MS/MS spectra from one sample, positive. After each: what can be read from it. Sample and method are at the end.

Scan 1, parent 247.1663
124.0868   100 C6H10N3+ loss of C6H9N3
125.9852   4
148.0862   6 C8H10N3+ loss of C4H9N3
165.1147   8
172.8638   4
189.1161   9
206.1455   4
207.1404   4
247.1684   48 precursor
Interpretation: Ion formula C12H19N6+; adduct and structure open. This scan alone may not settle the call. (p = 0.95). It comes off at 10.0 min.

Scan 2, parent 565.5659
95.0524   10
119.0863   9 C9H11+
125.1288   7
144.0296   8
215.1265   9
221.0851   12
221.1097   7
241.9756   6
255.0574   7
263.1898   7
279.2352   9
281.2940   32 C18H37N2+
282.2780   100 C18H36NO+
283.2846   33
284.2890   9
299.3038   18 C18H39N2O+
300.3021   8
309.3308   10
310.3071   94
311.3169   18
327.3364   17 C20H43N2O+
347.2073   9
443.3779   5
509.3294   6
551.5367   6
563.3011   12
563.5598   11
565.5614   61 precursor
Interpretation: Ion formula probably C36H73N2O2+. (p = 0.54). It comes off at 9.8 min.
Possible structures for C36H72N2O2 [M+H]+ (probability): N-[2-(hexadecanoylamino)ethyl]octadecanamide, CCCCCCCCCCCCCCCCCC(=O)NCCNC(=O)CCCCCCCCCCCCCCC (26%) | N-[4-(hexadecanoylamino)butyl]hexadecanamide, CCCCCCCCCCCCCCCC(=O)NCCCCNC(=O)CCCCCCCCCCCCCCC (6%) | none of these (68%)

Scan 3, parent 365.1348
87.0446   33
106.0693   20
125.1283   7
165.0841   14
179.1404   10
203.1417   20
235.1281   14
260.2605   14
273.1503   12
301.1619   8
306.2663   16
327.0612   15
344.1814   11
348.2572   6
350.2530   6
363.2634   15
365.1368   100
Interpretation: Ion formula probably C20H22NaO5+. Another ion of the same compound would help confirm this. It comes off at 9.8 min.

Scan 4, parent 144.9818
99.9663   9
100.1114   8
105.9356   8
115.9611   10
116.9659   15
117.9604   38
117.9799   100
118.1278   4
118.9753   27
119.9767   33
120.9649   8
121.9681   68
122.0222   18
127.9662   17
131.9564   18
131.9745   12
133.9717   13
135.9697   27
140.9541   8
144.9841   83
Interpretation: Ion formula probably C5H2N2NaS+. This scan alone may not settle the call. Much of the strong signal is not assigned to this ion. It comes off at 10.0 min.

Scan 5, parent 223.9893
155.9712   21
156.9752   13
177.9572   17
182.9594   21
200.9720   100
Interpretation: Likely inorganic or metal-containing ion. (p = 0.80). It comes off at 9.9 min.

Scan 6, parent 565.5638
177.1665   8
211.1280   5
235.2118   9
237.1304   6
272.1180   4
281.3040   6
282.2763   78 C18H36NO+
282.9959   7
283.2578   6
283.2835   18
294.3173   5 C20H40N+
299.2733   5 C22H35+
299.3057   10 C18H39N2O+
309.3266   29 C20H41N2+
310.3094   100 C20H40NO+
311.1221   8
311.1802   5
311.3145   23
327.3399   28
329.1770   5
405.2882   4
415.0262   10
447.3943   5
500.0053   6
563.3338   6
563.5061   6
563.5443   6
565.5673   70 precursor
Interpretation: [M+H]+ of C36H72N2O2; probably N-[2-(hexadecanoylamino)ethyl]octadecanamide, CCCCCCCCCCCCCCCCCC(=O)NCCNC(=O)CCCCCCCCCCCCCCC or a near isomer. Likely class: Fatty Acyls. This scan alone may not settle the call. (p = 0.74). It comes off at 9.8 min.
Possible structures for C36H72N2O2 [M+H]+ (probability): N-[2-(hexadecanoylamino)ethyl]octadecanamide, CCCCCCCCCCCCCCCCCC(=O)NCCNC(=O)CCCCCCCCCCCCCCC (74%) | none of these (26%)

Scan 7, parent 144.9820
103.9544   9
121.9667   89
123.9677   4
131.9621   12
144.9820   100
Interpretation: Ion formula probably C5H2N2NaS+. This scan alone may not settle the call. Much of the strong signal is not assigned to this ion. It comes off at 9.9 min.

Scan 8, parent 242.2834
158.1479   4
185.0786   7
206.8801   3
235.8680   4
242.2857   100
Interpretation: Ion formula probably C16H36N+. It comes off at 9.9 min.

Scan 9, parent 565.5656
163.0964   9
175.1061   8
189.1682   10
221.0941   5
233.2244   9 C17H29+
251.1438   6
265.1856   9
281.2852   17 C19H37O+
281.3028   24
282.2793   90 C18H36NO+
283.2796   37
299.3044   33 C18H39N2O+
309.3279   19 C20H41N2+
310.3104   74 C20H40NO+
311.3125   16
317.1743   5
327.3344   12 C20H43N2O+
328.3459   12
329.3378   10
333.1765   6
375.2140   6
436.2646   7
501.2175   6
520.7650   6
562.3288   6
562.3716   7
563.5401   9
565.5667   100 precursor
Interpretation: Ion formula probably C36H73N2O2+. (p = 0.75). It comes off at 9.8 min.
Possible structures for C36H72N2O2 [M+H]+ (probability): N-[2-(hexadecanoylamino)ethyl]octadecanamide, CCCCCCCCCCCCCCCCCC(=O)NCCNC(=O)CCCCCCCCCCCCCCC (29%) | N-[4-(hexadecanoylamino)butyl]hexadecanamide, CCCCCCCCCCCCCCCC(=O)NCCCCNC(=O)CCCCCCCCCCCCCCC (13%) | none of these (58%)

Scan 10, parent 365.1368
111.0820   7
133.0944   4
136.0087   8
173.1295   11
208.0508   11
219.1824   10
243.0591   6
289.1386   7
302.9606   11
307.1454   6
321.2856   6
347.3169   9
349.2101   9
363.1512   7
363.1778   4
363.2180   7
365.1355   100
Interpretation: Ion formula probably C20H22NaO5+. Another ion of the same compound would help confirm this. It comes off at 9.9 min.

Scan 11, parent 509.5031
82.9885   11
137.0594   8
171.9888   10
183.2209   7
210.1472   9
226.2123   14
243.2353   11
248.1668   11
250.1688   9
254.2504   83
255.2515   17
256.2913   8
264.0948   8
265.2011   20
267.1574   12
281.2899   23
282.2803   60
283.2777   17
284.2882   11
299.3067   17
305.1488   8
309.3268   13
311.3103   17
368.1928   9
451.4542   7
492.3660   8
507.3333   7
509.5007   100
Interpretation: Ion formula probably C32H65N2O2+. This scan alone may not settle the call. It comes off at 9.8 min.

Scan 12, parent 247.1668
124.0868   100 C6H10N3+ loss of C6H9N3
191.1087   23
216.0205   11
224.9306   15
247.1703   35
Interpretation: Ion formula C12H19N6+; adduct and structure open. This scan alone may not settle the call. (p = 0.92). It comes off at 9.9 min.

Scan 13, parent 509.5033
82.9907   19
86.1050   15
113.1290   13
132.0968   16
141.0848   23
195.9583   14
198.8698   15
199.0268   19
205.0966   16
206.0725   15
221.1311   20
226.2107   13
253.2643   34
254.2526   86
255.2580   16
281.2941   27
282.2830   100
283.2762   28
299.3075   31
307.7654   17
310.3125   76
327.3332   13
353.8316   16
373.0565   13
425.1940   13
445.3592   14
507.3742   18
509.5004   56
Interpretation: Ion formula probably C32H65N2O2+. This scan alone may not settle the call. Much of the strong signal is not assigned to this ion. It comes off at 9.8 min.

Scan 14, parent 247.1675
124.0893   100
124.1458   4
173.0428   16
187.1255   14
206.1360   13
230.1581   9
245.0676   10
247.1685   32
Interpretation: Ion formula probably C12H19N6+. This scan alone may not settle the call. Much of the strong signal is not assigned to this ion. It comes off at 9.9 min.

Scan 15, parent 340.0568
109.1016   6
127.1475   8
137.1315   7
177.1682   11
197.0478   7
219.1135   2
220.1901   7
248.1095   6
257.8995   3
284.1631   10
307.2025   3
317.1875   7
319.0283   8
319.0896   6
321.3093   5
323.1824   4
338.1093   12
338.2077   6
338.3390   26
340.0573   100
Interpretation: Fragments with one fitting formula: 127.1475 C9H19+, 109.1016 C8H13+. No formula scored well. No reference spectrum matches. It comes off at 9.8 min.

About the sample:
MS platform: maXis
Study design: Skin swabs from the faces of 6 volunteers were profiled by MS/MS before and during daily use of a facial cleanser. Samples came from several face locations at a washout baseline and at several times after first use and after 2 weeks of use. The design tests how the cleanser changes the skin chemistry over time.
Run type: blank
Study: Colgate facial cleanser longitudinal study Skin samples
